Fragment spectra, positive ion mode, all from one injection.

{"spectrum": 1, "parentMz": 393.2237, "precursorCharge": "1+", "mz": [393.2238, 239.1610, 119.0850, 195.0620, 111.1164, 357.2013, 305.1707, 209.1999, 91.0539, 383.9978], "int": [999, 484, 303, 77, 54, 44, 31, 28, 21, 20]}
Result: Best ion formula, uncertain: C20H34NaO6+. Estimated probability 0.57. RT = 574 s.
Peak assignments: 91.0539 C7H7+ | 111.1164 C8H15+ | 119.0850 C9H11+ | 195.0620 C8H12NaO4+ | 239.1610 C12H24NaO3+ | 305.1707 C16H26NaO4+ loss of C4H8O2 | 393.2238 precursor

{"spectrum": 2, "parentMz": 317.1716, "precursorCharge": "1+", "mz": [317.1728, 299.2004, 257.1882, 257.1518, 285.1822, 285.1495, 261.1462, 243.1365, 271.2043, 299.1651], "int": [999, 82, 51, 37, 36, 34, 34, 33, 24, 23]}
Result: Best ion formula, uncertain: C17H26NaO4+. RT = 576 s

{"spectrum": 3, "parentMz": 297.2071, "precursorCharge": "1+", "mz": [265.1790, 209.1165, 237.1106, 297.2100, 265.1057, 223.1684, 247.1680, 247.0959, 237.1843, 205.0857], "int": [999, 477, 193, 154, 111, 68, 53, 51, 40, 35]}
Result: Best ion formula, uncertain: C17H29O4+. Estimated probability 0.88. RT = 581 s.
Peak assignments: 209.1165 C12H17O3+ loss of C5H12O | 223.1684 C14H23O2+ loss of C3H6O2 | 247.1680 C16H23O2+ loss of CH6O2 | 265.1790 C16H25O3+ loss of CH4O

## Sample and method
Source given for the study: environmental samples
Instrument: Q Exactive
Material: deep seawater dissolved organic matter
Setting: GOSHIP cruise, Pacific, deep water (>500 m)
Data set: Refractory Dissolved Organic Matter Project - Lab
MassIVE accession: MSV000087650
